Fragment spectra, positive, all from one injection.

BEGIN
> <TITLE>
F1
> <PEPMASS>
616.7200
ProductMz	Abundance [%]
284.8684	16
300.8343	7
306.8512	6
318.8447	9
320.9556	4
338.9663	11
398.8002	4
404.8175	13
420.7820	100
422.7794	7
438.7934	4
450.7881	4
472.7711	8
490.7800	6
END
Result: Reads as inorganic or metal-containing ion. Confidence 0.80. RT 198 s.

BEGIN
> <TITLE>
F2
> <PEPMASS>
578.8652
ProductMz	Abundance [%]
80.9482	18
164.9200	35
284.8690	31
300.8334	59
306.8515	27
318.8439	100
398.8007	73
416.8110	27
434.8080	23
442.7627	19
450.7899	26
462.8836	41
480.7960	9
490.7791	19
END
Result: Reads as inorganic or metal-containing ion. Confidence 0.80. RT 201 s.

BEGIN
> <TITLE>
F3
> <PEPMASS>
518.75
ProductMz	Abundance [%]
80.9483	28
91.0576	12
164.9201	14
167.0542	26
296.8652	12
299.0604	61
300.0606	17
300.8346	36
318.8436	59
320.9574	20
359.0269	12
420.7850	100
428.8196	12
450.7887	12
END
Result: Reads as inorganic or metal-containing ion. Confidence 0.80. RT 204 s.

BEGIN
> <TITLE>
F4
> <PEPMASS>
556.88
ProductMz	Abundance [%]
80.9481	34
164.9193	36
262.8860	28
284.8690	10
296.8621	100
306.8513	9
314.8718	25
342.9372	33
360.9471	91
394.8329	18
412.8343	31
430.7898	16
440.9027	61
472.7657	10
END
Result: Reads as inorganic or metal-containing ion. Confidence 0.80. RT 204 s.

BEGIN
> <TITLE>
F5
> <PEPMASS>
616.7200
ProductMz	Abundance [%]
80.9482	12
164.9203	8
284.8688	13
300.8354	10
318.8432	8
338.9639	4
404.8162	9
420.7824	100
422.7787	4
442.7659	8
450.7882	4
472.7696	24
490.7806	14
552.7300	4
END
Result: Reads as inorganic or metal-containing ion. Confidence 0.80. RT 205 s.

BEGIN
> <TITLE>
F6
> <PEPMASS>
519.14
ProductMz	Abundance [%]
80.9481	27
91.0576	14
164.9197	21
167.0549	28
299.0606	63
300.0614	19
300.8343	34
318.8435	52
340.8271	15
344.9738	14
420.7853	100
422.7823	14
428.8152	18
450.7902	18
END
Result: Reads as siloxane background ion. A better scan would help confirm this. Confidence 0.93. RT 205 s.

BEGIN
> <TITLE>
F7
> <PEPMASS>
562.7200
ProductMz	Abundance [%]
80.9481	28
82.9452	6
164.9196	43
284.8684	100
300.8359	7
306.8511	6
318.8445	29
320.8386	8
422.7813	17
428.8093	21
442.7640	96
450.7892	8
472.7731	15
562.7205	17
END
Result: Reads as inorganic or metal-containing ion. Confidence 0.80. RT 206 s.

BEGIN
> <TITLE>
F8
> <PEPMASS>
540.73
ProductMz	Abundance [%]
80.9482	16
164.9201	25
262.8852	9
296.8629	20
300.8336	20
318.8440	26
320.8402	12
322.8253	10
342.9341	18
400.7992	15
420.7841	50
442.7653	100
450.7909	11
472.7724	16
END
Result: Reads as inorganic or metal-containing ion. Confidence 0.80. RT 208 s.

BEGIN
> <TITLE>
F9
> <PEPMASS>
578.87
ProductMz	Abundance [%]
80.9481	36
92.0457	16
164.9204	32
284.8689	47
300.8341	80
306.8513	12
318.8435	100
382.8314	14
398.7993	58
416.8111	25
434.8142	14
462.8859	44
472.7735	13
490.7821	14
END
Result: Reads as inorganic or metal-containing ion. Confidence 0.80. RT 208 s.

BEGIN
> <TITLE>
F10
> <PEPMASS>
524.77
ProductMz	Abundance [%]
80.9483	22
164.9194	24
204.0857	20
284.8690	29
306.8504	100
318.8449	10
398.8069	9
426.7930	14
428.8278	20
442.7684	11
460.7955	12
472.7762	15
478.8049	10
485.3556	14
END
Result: Reads as inorganic or metal-containing ion. Confidence 0.80. RT 208 s.

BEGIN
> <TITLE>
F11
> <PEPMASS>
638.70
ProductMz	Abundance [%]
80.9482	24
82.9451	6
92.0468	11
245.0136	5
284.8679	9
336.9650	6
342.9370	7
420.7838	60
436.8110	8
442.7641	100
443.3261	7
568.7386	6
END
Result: Reads as inorganic or metal-containing ion. A better scan would help confirm this. Confidence 0.78. RT 208 s.

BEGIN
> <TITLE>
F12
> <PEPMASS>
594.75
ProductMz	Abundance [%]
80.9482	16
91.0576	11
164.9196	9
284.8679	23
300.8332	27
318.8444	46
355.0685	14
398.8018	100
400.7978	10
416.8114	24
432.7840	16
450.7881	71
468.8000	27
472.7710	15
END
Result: Reads as inorganic or metal-containing ion. Confidence 0.80. RT 209 s.

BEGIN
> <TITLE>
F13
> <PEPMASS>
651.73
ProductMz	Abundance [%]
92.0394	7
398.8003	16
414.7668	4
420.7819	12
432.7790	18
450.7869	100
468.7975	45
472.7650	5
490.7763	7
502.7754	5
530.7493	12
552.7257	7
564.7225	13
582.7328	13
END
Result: Reads as inorganic or metal-containing ion. Confidence 0.80. RT 211 s.

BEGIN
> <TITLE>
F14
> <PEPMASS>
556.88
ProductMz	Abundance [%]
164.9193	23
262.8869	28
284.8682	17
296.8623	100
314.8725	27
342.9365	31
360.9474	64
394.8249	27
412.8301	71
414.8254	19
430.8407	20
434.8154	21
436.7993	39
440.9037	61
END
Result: Reads as inorganic or metal-containing ion. Confidence 0.80. RT 211 s.

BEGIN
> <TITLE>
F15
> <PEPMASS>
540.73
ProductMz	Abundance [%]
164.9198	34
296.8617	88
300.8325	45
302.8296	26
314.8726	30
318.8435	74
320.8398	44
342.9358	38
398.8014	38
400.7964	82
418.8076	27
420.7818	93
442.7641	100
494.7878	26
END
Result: Reads as inorganic or metal-containing ion. Confidence 0.80. RT 214 s.

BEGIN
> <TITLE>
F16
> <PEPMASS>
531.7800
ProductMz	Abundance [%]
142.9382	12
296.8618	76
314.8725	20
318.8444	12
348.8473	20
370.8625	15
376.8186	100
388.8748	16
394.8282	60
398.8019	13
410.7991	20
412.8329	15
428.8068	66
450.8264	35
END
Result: Reads as inorganic or metal-containing ion. Confidence 0.80. RT 214 s.

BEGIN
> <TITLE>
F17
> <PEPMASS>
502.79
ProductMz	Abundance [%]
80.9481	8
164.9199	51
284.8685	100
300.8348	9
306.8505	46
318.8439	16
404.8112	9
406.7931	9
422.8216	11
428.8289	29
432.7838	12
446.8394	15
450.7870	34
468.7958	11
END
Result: Reads as inorganic or metal-containing ion. Confidence 0.80. RT 216 s.

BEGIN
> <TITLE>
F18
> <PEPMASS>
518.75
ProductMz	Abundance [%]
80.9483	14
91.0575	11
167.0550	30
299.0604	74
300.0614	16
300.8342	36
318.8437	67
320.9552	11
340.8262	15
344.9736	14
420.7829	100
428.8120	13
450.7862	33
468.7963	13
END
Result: Reads as inorganic or metal-containing ion. Confidence 0.80. RT 216 s.

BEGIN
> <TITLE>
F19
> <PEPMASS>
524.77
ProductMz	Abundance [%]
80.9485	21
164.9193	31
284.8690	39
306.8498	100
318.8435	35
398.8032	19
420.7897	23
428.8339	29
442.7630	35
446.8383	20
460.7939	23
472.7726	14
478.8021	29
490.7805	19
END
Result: Reads as inorganic or metal-containing ion. Confidence 0.80. RT 217 s.

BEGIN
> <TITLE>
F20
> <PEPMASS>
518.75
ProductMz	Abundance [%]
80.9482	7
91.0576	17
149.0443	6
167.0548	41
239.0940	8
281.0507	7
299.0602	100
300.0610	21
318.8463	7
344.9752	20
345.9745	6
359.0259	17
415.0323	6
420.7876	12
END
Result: Reads as inorganic or metal-containing ion. A better scan would help confirm this. Confidence 0.78. RT 223 s.

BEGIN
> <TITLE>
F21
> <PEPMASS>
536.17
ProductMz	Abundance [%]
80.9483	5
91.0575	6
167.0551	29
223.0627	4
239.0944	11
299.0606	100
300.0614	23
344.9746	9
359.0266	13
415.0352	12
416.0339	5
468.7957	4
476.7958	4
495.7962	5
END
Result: Reads as siloxane background ion. Confidence 0.95. RT 226 s.

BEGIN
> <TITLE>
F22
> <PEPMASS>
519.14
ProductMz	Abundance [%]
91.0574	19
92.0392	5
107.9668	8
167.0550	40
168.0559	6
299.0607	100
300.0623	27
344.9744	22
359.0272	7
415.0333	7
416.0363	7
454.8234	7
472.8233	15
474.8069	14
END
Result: Reads as siloxane background ion. Confidence 0.95. RT 226 s.

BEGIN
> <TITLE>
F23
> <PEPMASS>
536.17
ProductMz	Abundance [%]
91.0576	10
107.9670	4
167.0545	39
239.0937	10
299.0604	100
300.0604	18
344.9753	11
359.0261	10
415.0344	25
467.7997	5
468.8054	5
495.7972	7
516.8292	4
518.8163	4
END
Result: Reads as siloxane background ion. Confidence 0.95. RT 232 s.

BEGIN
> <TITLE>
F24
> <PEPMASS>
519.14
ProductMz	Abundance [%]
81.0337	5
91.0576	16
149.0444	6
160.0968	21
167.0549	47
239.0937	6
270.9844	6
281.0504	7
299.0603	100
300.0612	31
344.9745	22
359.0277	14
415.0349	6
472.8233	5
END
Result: Reads as siloxane background ion. Confidence 0.95. RT 232 s.

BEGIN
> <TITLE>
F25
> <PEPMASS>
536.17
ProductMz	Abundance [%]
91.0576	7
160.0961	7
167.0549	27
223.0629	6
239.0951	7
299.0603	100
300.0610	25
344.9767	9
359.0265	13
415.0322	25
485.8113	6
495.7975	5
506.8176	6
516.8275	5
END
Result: Reads as siloxane background ion. Confidence 0.95. RT 239 s.

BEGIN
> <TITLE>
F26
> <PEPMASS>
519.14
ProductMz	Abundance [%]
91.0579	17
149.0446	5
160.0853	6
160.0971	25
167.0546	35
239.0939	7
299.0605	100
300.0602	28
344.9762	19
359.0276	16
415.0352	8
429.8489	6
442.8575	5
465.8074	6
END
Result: Reads as siloxane background ion. Confidence 0.95. RT 240 s.

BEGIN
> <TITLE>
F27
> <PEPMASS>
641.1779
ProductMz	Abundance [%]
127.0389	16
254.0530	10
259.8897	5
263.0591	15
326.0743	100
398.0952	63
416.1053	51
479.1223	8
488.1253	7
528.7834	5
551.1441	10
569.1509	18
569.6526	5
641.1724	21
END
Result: No formula scored well. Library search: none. RT 241 s.

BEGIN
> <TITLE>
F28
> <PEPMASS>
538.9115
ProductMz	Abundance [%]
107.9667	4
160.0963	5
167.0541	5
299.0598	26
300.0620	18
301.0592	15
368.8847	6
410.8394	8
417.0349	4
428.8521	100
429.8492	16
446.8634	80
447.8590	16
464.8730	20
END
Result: Reads as inorganic or metal-containing ion. Confidence 0.80. RT 242 s.

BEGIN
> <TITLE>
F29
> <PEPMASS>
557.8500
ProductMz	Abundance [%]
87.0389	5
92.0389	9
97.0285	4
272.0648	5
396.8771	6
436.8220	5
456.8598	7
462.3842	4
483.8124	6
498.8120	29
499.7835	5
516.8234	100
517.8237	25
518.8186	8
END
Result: Reads as inorganic or metal-containing ion. Confidence 0.80. RT 242 s.

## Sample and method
Species: Nostoc punctiforme
Acquired on: Q Exactive
Preparation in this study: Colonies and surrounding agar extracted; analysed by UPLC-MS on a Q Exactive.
Sample metadata: extract: agar surrounding colonies; strain: ATCC 29133 (PCC 73102); genotype: wild type
Dataset: Nostoc punctiforme ATCC 29133
